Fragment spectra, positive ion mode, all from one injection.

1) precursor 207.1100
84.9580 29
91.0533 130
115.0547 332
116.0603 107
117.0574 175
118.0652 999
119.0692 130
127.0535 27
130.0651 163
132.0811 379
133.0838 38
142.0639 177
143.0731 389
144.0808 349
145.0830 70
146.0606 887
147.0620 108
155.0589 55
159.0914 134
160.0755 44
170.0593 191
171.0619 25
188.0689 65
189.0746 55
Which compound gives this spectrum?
No confident formula. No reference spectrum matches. Retention time: 0.9 min.

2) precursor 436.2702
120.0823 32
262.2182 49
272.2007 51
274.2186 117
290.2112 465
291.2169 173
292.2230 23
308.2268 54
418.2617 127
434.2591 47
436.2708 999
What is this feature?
Likely formula C24H37NO6 ([M+H]+, ion C24H38NO6+). A better scan would help confirm this. (p = 0.71). Retention time: 4.8 min.
Peak assignments: 272.2007 C18H26NO+; 290.2112 C18H28NO2+; 436.2708 C24H38NO6+ precursor

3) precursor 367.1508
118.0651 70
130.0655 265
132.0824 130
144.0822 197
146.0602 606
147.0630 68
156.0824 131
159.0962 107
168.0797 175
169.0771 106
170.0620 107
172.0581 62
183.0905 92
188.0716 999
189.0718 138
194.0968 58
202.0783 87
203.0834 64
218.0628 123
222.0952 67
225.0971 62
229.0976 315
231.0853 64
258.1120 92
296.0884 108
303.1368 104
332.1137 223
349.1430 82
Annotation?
[M+H]+ of C17H22N2O7; best candidate, uncertain: 1-beta-D-Glucopyranosyl-L-tryptophan, NC(Cc1cn(C2OC(CO)C(O)C(O)C2O)c2ccccc12)C(=O)O. Likely class: Nucleoside and nucleotide analogues. (p = 0.69). Retention time: 0.9 min.
Chance of each structure for C17H22N2O7 [M+H]+: 69% 1-beta-D-Glucopyranosyl-L-tryptophan, NC(Cc1cn(C2OC(CO)C(O)C(O)C2O)c2ccccc12)C(=O)O; 9% Tryptophan 2-C-mannoside, NC(Cc1c(C2OC(CO)C(O)C(O)C2O)[nH]c2ccccc12)C(=O)O; 22% other
Peak assignments: 118.0651 C8H8N+; 130.0655 C9H8N+; 146.0602 C9H8NO+; 169.0771 C11H9N2+; 188.0716 C11H10NO2+; 194.0968 C14H12N+; 225.0971 C8H17O7+; 229.0976 C13H13N2O2+; 258.1120 C15H16NO3+; 296.0884 C14H16O7+•; 332.1137 C17H18NO6+ (H2O + NH3 lost)

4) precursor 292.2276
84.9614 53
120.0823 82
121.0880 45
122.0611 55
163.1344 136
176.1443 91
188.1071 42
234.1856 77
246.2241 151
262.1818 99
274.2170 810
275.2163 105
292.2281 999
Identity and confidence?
Likely formula C18H29NO2 ([M+H]+, ion C18H30NO2+). A better scan would help confirm this. (p = 0.91). Retention time: 4.8 min.
Peak assignments: 122.0611 C7H8NO+; 176.1443 C12H18N+; 234.1856 C15H24NO+ (C3H6O lost); 274.2170 C18H28NO+ (H2O lost); 292.2281 C18H30NO2+ precursor

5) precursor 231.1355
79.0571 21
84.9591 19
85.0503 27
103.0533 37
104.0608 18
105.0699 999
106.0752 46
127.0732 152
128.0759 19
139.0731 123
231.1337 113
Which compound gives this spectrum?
[M+H]+ of C11H14N6; best candidate, uncertain: 2-N-[(2-methylphenyl)methyl]-1,3,5-triazine-2,4,6-triamine, Cc1ccccc1CNc1nc(N)nc(N)n1. Likely class: Benzene and substituted derivatives. (p = 0.50). Retention time: 3.6 min.
Chance of each structure for C11H14N6 [M+H]+: 50% 2-N-[(2-methylphenyl)methyl]-1,3,5-triazine-2,4,6-triamine, Cc1ccccc1CNc1nc(N)nc(N)n1; 4% 2-N-[(4-methylphenyl)methyl]-1,3,5-triazine-2,4,6-triamine, Cc1ccc(CNc2nc(N)nc(N)n2)cc1; 46% other

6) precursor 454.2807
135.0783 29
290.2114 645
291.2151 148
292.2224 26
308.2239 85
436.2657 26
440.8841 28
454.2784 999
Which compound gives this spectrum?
Likely formula C24H39NO7 ([M+H]+, ion C24H40NO7+). (p = 0.86). Retention time: 4.5 min.
Peak assignments: 290.2114 C18H28NO2+; 454.2784 C24H40NO7+ precursor

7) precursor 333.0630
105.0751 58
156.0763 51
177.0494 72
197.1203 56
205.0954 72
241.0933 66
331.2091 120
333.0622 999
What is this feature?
Ion formula C12H14N4NaO4S+; adduct and structure open. This ion alone may not settle the call. Retention time: 4.4 min.

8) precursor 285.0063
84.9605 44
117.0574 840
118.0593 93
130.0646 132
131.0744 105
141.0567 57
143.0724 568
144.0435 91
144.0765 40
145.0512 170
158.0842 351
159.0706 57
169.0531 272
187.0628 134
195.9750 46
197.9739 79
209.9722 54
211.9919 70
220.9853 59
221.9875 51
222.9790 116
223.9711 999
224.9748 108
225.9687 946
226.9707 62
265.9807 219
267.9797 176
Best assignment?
Likely metal adduct ion. (p = 0.60). Retention time: 3.4 min.

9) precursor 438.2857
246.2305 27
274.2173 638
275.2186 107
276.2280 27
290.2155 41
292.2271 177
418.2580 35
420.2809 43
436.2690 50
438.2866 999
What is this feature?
Ion formula probably C24H40NO6+. (p = 0.57). Retention time: 4.7 min.
Peak assignments: 274.2173 C18H28NO+; 292.2271 C18H30NO2+; 438.2866 C24H40NO6+ precursor

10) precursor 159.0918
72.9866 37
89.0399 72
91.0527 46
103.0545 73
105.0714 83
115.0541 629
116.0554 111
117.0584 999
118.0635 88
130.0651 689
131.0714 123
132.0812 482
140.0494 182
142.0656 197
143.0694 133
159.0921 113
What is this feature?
Ion formula probably C10H11N2+. The call may need more than this one scan. (p = 0.72). Retention time: 1.0 min.
Chance of each structure for C10H10N2 [M+H]+: 7% Nicotyrine, Cn1cccc1-c1cccnc1; 4% 1,5-Naphthalenediamine, Nc1cccc2c(N)cccc12; 3% 2-methyl-8-quinolinamine, Cc1ccc2cccc(N)c2n1; 86% other
Peak assignments: 103.0545 C8H7+ (C2H4N2 lost); 115.0541 C9H7+ (CH4N2 lost); 117.0584 C8H7N+•; 130.0651 C9H8N+ (CH3N lost); 132.0812 C9H10N+ (HCN lost); 142.0656 C10H8N+ (NH3 lost); 159.0921 C10H11N2+ precursor

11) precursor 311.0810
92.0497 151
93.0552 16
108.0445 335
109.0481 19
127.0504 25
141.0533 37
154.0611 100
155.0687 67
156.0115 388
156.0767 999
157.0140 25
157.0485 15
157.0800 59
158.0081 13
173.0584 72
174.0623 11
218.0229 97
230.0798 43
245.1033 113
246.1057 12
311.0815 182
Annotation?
Likely Sulfadimethoxine, COc1cc(NS(=O)(=O)c2ccc(N)cc2)nc(OC)n1 (C12H14N4O4S, [M+H]+). Likely class: Benzene and substituted derivatives. (p = 0.79). Retention time: 4.4 min.
Chance of each structure for C12H14N4O4S [M+H]+: 79% Sulfadimethoxine, COc1cc(NS(=O)(=O)c2ccc(N)cc2)nc(OC)n1; 9% sulphamoprine, COc1cc(OC)nc(NS(=O)(=O)c2ccc(N)cc2)n1; 5% Sulfadoxine, COc1ncnc(NS(=O)(=O)c2ccc(N)cc2)c1OC; 7% other
Peak assignments: 92.0497 C6H6N+; 108.0445 C6H6NO+; 154.0611 C6H8N3O2+; 156.0115 C6H6NO2S+; 156.0767 C6H10N3O2+; 218.0229 C6H8N3O4S+ (C6H7N lost); 245.1033 C12H13N4O2+ (H2O2S lost); 311.0815 C12H15N4O4S+ precursor

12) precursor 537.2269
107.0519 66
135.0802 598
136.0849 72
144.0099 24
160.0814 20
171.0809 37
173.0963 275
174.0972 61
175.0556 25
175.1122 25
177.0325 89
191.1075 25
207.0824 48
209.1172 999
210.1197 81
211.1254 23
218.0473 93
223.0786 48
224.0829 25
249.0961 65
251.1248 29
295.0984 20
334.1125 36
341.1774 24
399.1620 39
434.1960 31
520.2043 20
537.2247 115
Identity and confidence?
Likely formula C26H36N2O8S ([M+H]+, ion C26H37N2O8S+). (p = 0.80). Retention time: 4.4 min.
Chance of each structure for C26H36N2O8S [M+H]+: 16% CC(C)(c1ccc(OCC(O)CO)cc1)c1ccc(OCC(O)CSCC(N)C(=O)NCC(=O)O)cc1 (in silico); 84% other
Peak assignments: 107.0519 C4H11OS+; 135.0802 C9H11O+; 173.0963 C12H13O+; 177.0325 C5H9N2O3S+; 209.1172 C12H17O3+; 223.0786 C12H15O2S+; 537.2247 C26H37N2O8S+ precursor

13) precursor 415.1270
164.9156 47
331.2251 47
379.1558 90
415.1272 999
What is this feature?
Ion formula probably C25H25ClNaS+. A better scan would help confirm this. Retention time: 4.5 min.

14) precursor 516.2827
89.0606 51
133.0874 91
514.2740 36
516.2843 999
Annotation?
Ion formula probably C22H46NO10S+. A better scan would help confirm this. Retention time: 4.4 min.

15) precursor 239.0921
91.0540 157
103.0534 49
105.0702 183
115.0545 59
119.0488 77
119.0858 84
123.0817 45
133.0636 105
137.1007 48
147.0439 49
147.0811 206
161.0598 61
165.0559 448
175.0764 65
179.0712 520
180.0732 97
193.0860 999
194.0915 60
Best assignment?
Likely formula C12H14O5 ([M+H]+, ion C12H15O5+). (p = 0.77). Retention time: 3.8 min.
Chance of each structure for C12H14O5 [M+H]+: 35% 3-carboxy-4-methyl-5-propylene-2-furanpropanoic acid, CC=Cc1oc(CCC(=O)O)c(C(=O)O)c1C; 5% 3,4-dimethyl-5-carboxyethyl-2-furanacrylic acid, Cc1c(C=CC(=O)O)oc(CCC(=O)O)c1C; 60% other
Peak assignments: 91.0540 C7H7+; 103.0534 C8H7+; 105.0702 C8H9+; 115.0545 C9H7+; 119.0488 C8H7O+; 119.0858 C9H11+; 147.0439 C9H7O2+ (C3H8O3 lost); 147.0811 C10H11O+ (C2H4O4 lost); 161.0598 C10H9O2+ (C2H6O3 lost); 175.0764 C11H11O2+ (CH2O2 + H2O lost); 179.0712 C10H11O3+ (C2H4O2 lost); 193.0860 C11H13O3+ (CH2O2 lost)

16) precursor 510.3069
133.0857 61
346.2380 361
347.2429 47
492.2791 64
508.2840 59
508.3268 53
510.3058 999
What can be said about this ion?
Ion formula probably C27H44NO8+. This ion alone may not settle the call. (p = 0.69). Retention time: 4.7 min.
Peak assignments: 346.2380 C21H32NO3+; 510.3058 C27H44NO8+ precursor

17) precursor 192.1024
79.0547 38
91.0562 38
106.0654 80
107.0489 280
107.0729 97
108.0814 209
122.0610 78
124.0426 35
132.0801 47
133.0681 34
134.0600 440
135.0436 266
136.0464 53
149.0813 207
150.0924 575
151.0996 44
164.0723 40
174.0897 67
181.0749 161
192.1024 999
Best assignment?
Ion formula probably C11H14NO2+. The call may need more than this one scan. (p = 0.73). Retention time: 2.8 min.
Peak assignments: 79.0547 C6H7+; 106.0654 C7H8N+ (C4H6O2 lost); 107.0489 C7H7O+ (C4H7NO lost); 107.0729 C7H9N+•; 108.0814 C7H10N+ (C4H4O2 lost); 122.0610 C7H8NO+ (C4H6O lost); 132.0801 C9H10N+ (C2H4O2 lost); 134.0600 C8H8NO+ (C3H6O lost); 135.0436 C8H7O2+ (C3H7N lost); 150.0924 C9H12NO+ (C2H2O lost); 192.1024 C11H14NO2+ precursor

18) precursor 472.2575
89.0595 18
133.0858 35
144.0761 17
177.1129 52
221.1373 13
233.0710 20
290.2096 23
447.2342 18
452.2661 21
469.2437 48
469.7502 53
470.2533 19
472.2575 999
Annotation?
By mass alone: 133.0858 C6H13O3+, 89.0595 C4H9O2+. Possible markers: 133.0858 (polyethylene glycol unit), 89.0595 (polyethylene glycol unit). No confident formula. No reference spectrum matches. Retention time: 4.3 min.

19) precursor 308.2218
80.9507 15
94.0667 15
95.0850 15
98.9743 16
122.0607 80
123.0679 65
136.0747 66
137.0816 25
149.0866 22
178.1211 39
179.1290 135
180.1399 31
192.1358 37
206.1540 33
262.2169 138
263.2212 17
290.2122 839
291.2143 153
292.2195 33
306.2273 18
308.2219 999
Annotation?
Likely formula C18H29NO3 ([M+H]+, ion C18H30NO3+). A better scan would help confirm this. (p = 0.87). Retention time: 4.7 min.
Chance of each structure for C18H29NO3 [M+H]+: 5% 1-hydroxy-12-(5-hydroxy-6-methylpyridin-2-yl)dodecan-6-one, Cc1nc(CCCCCCC(=O)CCCCCO)ccc1O; 3% 12-(4-hydroxyanilino)dodecanoic acid, O=C(O)CCCCCCCCCCCNc1ccc(O)cc1; 3% O=C(O)CC1(CN2CC3(CCCCC3)CC2=O)CCCCC1; 89% other
Peak assignments: 122.0607 C7H8NO+; 262.2169 C17H28NO+ (CH2O2 lost); 290.2122 C18H28NO2+ (H2O lost); 308.2219 C18H30NO3+ precursor

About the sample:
Organism: Homo sapiens
Mass spectrometer: maXis
Preparation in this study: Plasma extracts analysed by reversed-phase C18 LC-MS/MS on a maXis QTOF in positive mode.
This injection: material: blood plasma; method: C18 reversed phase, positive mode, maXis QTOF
Study: ONR - Human-Plasma - QTOF
Keywords: human, plasma
Repository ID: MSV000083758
